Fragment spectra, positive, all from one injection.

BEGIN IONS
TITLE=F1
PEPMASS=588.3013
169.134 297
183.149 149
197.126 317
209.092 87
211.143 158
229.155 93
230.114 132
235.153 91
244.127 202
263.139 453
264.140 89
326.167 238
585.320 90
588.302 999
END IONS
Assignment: Ion C29H42N5O8+, likely [M+H]+ of C29H41N5O8; structure open. tR 2.8 min.
Possible structures for C29H41N5O8 [M+H]+ (probability): CC(C)C(NC(=O)C1CCCN1)C(=O)NC(CCC(=O)O)C(=O)N1CCCC1C(=O)NC(Cc1ccccc1)C(=O)O, p=11%; none of these, p=89%
Annotated peaks: 588.302 C29H42N5O8+ precursor; 263.139 C14H19N2O3+; 230.114 C9H16N3O4+; 229.155 C11H21N2O3+; 211.143 C11H19N2O2+; 209.092 C10H13N2O3+; 183.149 C10H19N2O+; 169.134 C9H17N2O+

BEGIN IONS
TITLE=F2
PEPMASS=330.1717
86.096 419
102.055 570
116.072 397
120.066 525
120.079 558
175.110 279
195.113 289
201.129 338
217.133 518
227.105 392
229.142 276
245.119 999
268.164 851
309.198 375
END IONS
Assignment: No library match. Formula candidates: C19H24NO4+ (score 0.13, explains 79%). Precursor loses C5H7NO3 to 201.129. Low-mass fragments fit 116.072 C5H10NO2+, 102.055 C4H8NO2+, 86.096 C5H12N+. Often a marker: 86.096 (leucine or isoleucine immonium); isomers are possible. tR 2.8 min.

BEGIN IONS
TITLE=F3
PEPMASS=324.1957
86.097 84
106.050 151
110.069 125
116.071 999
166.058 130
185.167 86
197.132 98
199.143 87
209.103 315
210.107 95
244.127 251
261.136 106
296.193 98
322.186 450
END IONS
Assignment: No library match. No confident formula. Low-mass fragments fit 116.071 C5H10NO2+, 86.097 C5H12N+. tR 2.8 min.

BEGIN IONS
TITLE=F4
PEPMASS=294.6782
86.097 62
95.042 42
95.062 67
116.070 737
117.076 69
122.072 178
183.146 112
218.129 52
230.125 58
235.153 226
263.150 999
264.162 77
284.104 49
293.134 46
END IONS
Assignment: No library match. No confident formula. Low-mass fragments fit 86.097 C5H12N+. tR 2.8 min.

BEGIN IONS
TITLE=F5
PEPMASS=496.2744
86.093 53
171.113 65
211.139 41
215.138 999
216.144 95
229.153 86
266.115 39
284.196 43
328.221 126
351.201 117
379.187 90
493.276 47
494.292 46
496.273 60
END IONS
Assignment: Tentative composition C23H38N5O7+. tR 2.9 min.
Annotated peaks: 496.273 C23H38N5O7+ precursor; 379.187 C19H27N2O6+; 351.201 C17H27N4O4+; 284.196 C14H26N3O3+; 229.153 C11H21N2O3+; 216.144 C8H18N5O2+; 215.138 C10H19N2O3+; 211.139 C6H19N4O4+; 171.113 C8H15N2O2+

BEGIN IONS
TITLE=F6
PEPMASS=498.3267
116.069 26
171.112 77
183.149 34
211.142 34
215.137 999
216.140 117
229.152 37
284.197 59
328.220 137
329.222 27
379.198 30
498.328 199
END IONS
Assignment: Ion C24H44N5O6+, likely [M+H]+ of C24H43N5O6; structure open. tR 2.9 min.
Annotated peaks: 498.328 C24H44N5O6+ precursor; 284.197 C14H26N3O3+; 171.112 C8H15N2O2+

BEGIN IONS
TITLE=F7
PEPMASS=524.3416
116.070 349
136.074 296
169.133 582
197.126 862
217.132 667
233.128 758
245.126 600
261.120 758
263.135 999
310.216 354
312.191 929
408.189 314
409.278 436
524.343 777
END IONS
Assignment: Tentatively CC(C)CC(NC(=O)C(N)C(C)C)C(=O)N1CCCC1C(=O)NC(C(=O)N1CCCC1C(=O)O)C(C)C or a related isomer (C26H45N5O6, [M+H]+). Class: Polypeptides. tR 2.9 min.
Annotated peaks: 524.343 C26H46N5O6+ precursor; 409.278 C21H37N4O4+; 312.191 C15H26N3O4+; 263.135 C9H19N4O5+; 261.120 C9H17N4O5+; 233.128 C13H17N2O2+; 217.132 C13H17N2O+; 169.133 C9H17N2O+; 116.070 C5H10NO2+

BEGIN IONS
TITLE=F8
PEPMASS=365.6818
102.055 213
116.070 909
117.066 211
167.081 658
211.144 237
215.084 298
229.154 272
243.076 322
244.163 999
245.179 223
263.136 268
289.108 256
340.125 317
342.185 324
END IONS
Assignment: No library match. No confident formula. Low-mass fragments fit 116.070 C5H10NO2+, 102.055 C4H8NO2+. tR 2.9 min.

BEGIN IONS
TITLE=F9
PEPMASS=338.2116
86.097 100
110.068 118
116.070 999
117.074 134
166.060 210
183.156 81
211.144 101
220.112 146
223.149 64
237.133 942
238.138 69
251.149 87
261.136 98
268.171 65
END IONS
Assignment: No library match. No confident formula. Low-mass fragments fit 116.070 C5H10NO2+, 86.097 C5H12N+. tR 3.0 min.

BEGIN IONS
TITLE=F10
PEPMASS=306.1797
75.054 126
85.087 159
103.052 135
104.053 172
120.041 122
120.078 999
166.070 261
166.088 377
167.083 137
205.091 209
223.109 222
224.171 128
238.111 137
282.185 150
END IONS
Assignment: Tentative composition C16H24N3O3+. tR 3.0 min.
Annotated peaks: 223.109 C11H15N2O3+ (C5H9N lost); 167.083 C8H11N2O2+; 166.088 C9H12NO2+; 120.078 C3H10N3O2+; 75.054 C2H7N2O+

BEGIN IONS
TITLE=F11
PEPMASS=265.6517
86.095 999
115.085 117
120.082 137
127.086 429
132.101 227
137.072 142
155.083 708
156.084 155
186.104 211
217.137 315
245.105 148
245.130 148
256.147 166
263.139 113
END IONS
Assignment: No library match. No confident formula. tR 3.1 min.

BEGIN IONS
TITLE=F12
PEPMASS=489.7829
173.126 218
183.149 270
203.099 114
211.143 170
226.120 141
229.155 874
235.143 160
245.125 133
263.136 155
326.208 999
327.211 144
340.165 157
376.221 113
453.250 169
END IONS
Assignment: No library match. No confident formula. tR 3.3 min.

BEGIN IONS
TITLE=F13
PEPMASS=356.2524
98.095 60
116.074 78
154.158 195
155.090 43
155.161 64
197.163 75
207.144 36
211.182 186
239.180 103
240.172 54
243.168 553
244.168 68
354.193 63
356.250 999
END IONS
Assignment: Ion C18H34N3O4+, likely [M+H]+ of C18H33N3O4; structure open. Class: Carboxylic acids and derivatives. This scan alone may not settle the call. tR 3.3 min.
Annotated peaks: 356.250 C18H34N3O4+ precursor; 243.168 C12H23N2O3+; 211.182 C12H23N2O+; 197.163 C11H21N2O+; 154.158 C10H20N+; 98.095 C6H12N+

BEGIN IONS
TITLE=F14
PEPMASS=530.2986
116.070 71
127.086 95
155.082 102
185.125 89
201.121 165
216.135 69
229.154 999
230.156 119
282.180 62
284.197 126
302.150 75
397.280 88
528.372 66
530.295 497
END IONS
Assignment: Tentatively CCC(C)C(NC(=O)C1CCCN1C(=O)C(Cc1ccccc1)NC(=O)C1CCCN1C(=O)CN)C(=O)O or a related isomer (C27H39N5O6, [M+H]+). Class: Polypeptides. This scan alone may not settle the call. tR 3.4 min.
Possible structures for C27H39N5O6 [M+H]+ (probability): CCC(C)C(NC(=O)C1CCCN1C(=O)C(Cc1ccccc1)NC(=O)C1CCCN1C(=O)CN)C(=O)O, p=40%; CC(C)CC(NC(=O)C1CCCN1C(=O)C(Cc1ccccc1)NC(=O)C1CCCN1C(=O)CN)C(=O)O, p=13%; none of these, p=47%
Annotated peaks: 530.295 C27H40N5O6+ precursor; 302.150 C16H20N3O3+; 229.154 C11H21N2O3+; 216.135 C9H18N3O3+; 155.082 C7H11N2O2+; 127.086 C6H11N2O+; 116.070 C5H10NO2+

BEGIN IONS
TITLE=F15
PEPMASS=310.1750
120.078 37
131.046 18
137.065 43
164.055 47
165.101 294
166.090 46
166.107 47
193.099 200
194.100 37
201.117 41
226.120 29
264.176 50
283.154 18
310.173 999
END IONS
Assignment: Ion C15H24N3O4+, likely [M+H]+ of C15H23N3O4; structure open. Class: Carboxylic acids and derivatives. This scan alone may not settle the call. tR 3.4 min.
Annotated peaks: 310.173 C15H24N3O4+ precursor; 193.099 C10H13N2O2+; 166.107 C6H16NO4+; 165.101 C9H13N2O+; 131.046 C4H7N2O3+

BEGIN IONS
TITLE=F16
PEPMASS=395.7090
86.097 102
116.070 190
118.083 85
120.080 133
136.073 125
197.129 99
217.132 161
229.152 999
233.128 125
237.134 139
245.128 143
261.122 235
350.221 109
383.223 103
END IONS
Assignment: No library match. No confident formula. Low-mass fragments fit 116.070 C5H10NO2+, 86.097 C5H12N+. tR 3.4 min.

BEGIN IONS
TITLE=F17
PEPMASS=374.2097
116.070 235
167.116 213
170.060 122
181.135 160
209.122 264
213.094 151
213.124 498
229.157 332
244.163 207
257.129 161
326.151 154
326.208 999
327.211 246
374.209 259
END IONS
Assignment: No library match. Formula candidates: C17H32N3O4S+ (score 0.16, explains 93%). Precursor loses CH4S to 326.208. Low-mass fragments fit 116.070 C5H10NO2+. tR 3.4 min.

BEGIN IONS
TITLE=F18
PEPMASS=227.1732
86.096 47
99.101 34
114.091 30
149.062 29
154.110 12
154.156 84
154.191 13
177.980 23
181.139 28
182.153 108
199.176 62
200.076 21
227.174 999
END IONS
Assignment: Composition C12H23N2O2+; not identified further. This scan alone may not settle the call. tR 3.4 min.

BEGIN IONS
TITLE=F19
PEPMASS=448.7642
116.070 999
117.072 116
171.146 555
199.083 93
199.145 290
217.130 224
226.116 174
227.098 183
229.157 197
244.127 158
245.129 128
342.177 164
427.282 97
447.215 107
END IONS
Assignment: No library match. No confident formula. Low-mass fragments fit 116.070 C5H10NO2+. tR 3.4 min.

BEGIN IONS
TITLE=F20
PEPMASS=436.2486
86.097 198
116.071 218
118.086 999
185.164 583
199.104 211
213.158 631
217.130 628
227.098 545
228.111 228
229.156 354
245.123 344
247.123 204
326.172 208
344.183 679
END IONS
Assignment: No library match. No confident formula. Low-mass fragments fit 118.086 C5H12NO2+, 116.071 C5H10NO2+, 86.097 C5H12N+. Often a marker: 86.097 (leucine or isoleucine immonium); isomers are possible. tR 3.4 min.

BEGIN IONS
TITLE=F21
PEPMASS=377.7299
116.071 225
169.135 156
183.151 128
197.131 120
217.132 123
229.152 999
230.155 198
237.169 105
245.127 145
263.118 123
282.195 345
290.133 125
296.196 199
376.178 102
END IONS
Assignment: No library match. No confident formula. Low-mass fragments fit 169.135 C9H17N2O+, 116.071 C5H10NO2+. tR 3.4 min.

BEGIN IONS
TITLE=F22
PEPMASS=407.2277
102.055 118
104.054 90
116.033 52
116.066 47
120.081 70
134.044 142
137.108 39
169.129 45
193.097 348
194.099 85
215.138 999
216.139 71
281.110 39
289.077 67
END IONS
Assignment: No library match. No confident formula. Low-mass fragments fit 116.033 C4H6NO3+, 102.055 C4H8NO2+. tR 3.5 min.

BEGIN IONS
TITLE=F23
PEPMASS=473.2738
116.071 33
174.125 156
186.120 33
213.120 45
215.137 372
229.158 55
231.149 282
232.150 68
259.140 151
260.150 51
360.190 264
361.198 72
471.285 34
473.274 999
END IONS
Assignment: Tentative composition C25H37N4O5+. tR 3.5 min.
Annotated peaks: 473.274 C25H37N4O5+ precursor; 360.190 C19H26N3O4+; 260.150 C12H22NO5+; 259.140 C10H19N4O4+; 231.149 C14H19N2O+; 229.158 C16H21O+; 215.137 C10H19N2O3+; 213.120 C5H17N4O5+; 116.071 C5H10NO2+

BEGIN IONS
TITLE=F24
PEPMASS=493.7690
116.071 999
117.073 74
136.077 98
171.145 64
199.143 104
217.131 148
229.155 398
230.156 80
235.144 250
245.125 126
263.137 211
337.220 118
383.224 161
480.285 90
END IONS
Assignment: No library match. No confident formula. Low-mass fragments fit 116.071 C5H10NO2+. tR 3.6 min.

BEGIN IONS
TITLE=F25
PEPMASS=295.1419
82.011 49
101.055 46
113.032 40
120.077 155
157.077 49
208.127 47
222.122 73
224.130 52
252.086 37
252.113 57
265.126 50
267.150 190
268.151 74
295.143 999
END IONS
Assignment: Tentative composition C18H19N2O2+. This scan alone may not settle the call. tR 3.6 min.

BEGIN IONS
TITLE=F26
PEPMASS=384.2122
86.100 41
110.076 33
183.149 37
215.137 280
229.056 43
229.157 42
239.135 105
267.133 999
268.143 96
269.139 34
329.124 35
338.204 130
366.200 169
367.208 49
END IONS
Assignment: Ion C18H30N3O6+, likely [M+H]+ of C18H29N3O6; structure open. tR 3.6 min.
Annotated peaks: 366.200 C18H28N3O5+ (H2O lost); 338.204 C17H28N3O4+ (CH2O2 lost); 268.143 C16H18N3O+; 267.133 C13H19N2O4+; 229.157 C16H21O+; 215.137 C10H19N2O3+

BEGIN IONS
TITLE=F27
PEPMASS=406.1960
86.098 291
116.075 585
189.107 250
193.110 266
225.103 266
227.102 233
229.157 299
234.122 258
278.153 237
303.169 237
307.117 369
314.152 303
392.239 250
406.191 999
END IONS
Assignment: Ion C18H29N3NaO6+, likely [M+Na]+ of C18H29N3O6; structure open. Another ion of the same compound would help confirm this. tR 3.7 min.
Annotated peaks: 314.152 C17H20N3O3+ (CH9NaO3 lost); 86.098 C5H12N+

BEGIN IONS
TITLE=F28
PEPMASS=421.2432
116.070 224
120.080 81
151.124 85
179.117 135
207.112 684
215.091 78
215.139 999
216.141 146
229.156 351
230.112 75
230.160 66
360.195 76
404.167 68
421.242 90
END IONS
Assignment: Ion C21H33N4O5+, likely [M+H]+ of C21H32N4O5; structure open. Class: Carboxylic acids and derivatives. This scan alone may not settle the call. tR 3.7 min.
Annotated peaks: 421.242 C21H33N4O5+ precursor; 360.195 C19H26N3O4+ (C2H7NO lost); 230.112 C9H16N3O4+; 215.139 C10H19N2O3+; 207.112 C11H15N2O2+; 179.117 C10H15N2O+; 151.124 C9H15N2+; 120.080 C8H10N+; 116.070 C5H10NO2+

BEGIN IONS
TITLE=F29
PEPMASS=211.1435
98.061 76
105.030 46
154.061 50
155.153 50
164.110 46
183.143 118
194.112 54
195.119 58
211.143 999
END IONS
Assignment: Composition C11H19N2O2+; not identified further. This scan alone may not settle the call. tR 3.7 min.

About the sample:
Sample origin: Staphylococcus epidermidis
MS platform: maXis
Study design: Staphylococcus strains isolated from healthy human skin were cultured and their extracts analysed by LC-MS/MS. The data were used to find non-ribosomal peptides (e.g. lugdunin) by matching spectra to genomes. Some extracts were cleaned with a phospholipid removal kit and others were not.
Medium: Tryptic Soy Broth
Material: bacterial culture supernatant extract
Setting: healthy human skin isolate
Extract: methanol
Dataset: Staphylococcus healthy skin isolates
Accession: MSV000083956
